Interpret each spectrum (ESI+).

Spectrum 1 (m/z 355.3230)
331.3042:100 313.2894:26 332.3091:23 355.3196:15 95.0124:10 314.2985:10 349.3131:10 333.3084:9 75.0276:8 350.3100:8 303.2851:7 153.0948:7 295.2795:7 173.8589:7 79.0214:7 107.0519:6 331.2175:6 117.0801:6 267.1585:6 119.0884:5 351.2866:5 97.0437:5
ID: Best ion formula, uncertain: C22H43O3+. This scan alone may not settle the call. Some main peaks are unassigned, so the spectrum may be mixed. It comes off at 8.0 min.

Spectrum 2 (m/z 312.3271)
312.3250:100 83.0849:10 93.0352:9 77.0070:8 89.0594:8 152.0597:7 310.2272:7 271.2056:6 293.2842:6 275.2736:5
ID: Best ion formula, uncertain: C20H42NO+. This scan alone may not settle the call. It comes off at 8.1 min.

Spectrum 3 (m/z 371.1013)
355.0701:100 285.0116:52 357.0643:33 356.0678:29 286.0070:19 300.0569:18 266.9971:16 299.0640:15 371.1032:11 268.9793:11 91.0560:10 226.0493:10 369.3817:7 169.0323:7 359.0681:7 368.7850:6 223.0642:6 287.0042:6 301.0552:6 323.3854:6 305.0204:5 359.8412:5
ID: Reads as siloxane background ion. (p = 0.95). It comes off at 8.1 min.

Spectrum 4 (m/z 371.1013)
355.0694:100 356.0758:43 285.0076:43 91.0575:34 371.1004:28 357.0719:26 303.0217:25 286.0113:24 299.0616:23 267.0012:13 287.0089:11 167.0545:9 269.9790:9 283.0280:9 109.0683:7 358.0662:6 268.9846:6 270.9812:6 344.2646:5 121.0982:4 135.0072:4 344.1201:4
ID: Reads as siloxane background ion. (p = 0.95). It comes off at 8.1 min.

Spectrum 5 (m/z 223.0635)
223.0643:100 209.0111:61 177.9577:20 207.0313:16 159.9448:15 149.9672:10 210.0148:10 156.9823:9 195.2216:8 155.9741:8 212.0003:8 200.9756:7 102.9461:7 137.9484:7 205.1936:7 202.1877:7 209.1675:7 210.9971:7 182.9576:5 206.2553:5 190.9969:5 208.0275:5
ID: Best ion formula, uncertain: C9H19S3+. This scan alone may not settle the call. It comes off at 8.1 min.

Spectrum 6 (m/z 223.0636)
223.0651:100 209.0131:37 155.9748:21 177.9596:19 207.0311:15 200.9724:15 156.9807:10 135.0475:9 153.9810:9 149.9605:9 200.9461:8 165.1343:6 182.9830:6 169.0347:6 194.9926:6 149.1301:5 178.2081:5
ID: Best ion formula, uncertain: C9H19S3+. This scan alone may not settle the call. It comes off at 8.1 min.

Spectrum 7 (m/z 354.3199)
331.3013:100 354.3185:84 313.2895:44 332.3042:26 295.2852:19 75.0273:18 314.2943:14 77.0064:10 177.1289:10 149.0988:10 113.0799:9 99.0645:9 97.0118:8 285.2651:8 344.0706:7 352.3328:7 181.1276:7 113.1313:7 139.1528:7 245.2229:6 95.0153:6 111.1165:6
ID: By mass alone: 113.1313 C8H17+, 111.1165 C8H15+. No confident formula. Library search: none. It comes off at 8.2 min.

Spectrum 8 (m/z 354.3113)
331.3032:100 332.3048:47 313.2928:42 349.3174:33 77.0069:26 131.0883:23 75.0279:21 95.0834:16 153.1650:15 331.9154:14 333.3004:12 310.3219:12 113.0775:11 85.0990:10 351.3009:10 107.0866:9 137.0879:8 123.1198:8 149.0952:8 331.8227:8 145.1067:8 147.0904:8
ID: Mass differences fit CO2 to 310.3219. No confident formula. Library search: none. It comes off at 8.3 min.

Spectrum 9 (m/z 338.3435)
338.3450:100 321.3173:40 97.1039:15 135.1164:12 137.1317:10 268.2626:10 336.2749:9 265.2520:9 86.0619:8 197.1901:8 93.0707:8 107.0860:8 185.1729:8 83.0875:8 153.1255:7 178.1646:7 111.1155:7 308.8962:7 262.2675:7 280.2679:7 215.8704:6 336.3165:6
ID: Mass differences fit NH3 to 321.3173. By mass alone: 137.1317 C10H17+, 135.1164 C10H15+, 107.0860 C8H11+. No confident formula. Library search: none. It comes off at 8.3 min.

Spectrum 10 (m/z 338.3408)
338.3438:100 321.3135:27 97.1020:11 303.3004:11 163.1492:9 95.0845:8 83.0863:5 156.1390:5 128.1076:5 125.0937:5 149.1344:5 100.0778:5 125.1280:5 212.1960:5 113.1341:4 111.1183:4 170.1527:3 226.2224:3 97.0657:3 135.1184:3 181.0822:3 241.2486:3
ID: Mass differences fit NH3 to 321.3135. By mass alone: 128.1076 C7H14NO+, 97.1020 C7H13+, 95.0845 C7H11+, 83.0863 C6H11+. No confident formula. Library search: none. It comes off at 8.3 min.

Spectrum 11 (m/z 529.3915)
117.0915:100[C6H13O2+] 175.1335:85[C9H19O3+] 233.1755:55[C12H25O4+] 176.1299:13 204.1530:13 291.2191:10 289.1251:8 138.1073:8 195.1403:8 239.9687:8 166.1263:7 171.0741:7 249.9431:7 135.0705:7 369.7314:7 77.0591:7[C3H9O2+] 368.2732:7 133.0775:6 245.0820:6 108.0856:6 115.0723:6 157.1116:6
ID: Best ion formula, uncertain: C33H53O5+. This scan alone may not settle the call. (p = 0.77). It comes off at 8.6 min.

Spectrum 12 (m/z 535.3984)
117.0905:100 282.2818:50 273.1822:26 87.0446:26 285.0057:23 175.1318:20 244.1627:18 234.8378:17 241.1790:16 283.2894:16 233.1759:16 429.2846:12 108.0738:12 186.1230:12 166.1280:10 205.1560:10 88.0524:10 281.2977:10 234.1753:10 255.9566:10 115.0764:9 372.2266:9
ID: Best ion formula, uncertain: C32H55O6+. It comes off at 8.6 min.

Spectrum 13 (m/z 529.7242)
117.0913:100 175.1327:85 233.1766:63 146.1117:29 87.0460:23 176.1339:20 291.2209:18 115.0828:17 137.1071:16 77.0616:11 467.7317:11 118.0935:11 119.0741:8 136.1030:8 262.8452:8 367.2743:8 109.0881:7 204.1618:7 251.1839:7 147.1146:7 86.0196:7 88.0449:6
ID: By mass alone: 137.1071 C8H13N2+, 117.0913 C6H13O2+. No confident formula. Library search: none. It comes off at 8.6 min.

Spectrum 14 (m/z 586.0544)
558.0211:100[C21H14BrN9NaO4+ (loss of C2H4)] 289.9460:20 456.7559:17 582.8854:17 209.9561:16 246.9171:15 101.0983:15 583.3827:15 190.9730:14 87.0416:12 510.9070:12 326.9507:11 228.9991:10 328.0301:10 329.9576:10 434.9861:10 212.9303:9 351.9530:9 413.9720:9 210.9203:9 184.9650:9 218.1416:9
ID: Best ion formula, uncertain: C23H18BrN9NaO4+. This scan alone may not settle the call. (p = 0.71). It comes off at 8.6 min.

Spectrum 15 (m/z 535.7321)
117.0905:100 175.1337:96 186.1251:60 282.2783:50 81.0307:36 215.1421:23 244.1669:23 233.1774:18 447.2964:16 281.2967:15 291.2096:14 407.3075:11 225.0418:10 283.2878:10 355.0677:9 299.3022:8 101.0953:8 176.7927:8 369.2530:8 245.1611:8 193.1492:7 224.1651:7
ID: No confident formula. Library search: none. It comes off at 8.6 min.

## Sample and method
Instrument: maXis
Study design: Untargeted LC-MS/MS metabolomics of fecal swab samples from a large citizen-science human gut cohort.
Run type: blank
Project: AmericanGut3K dataset
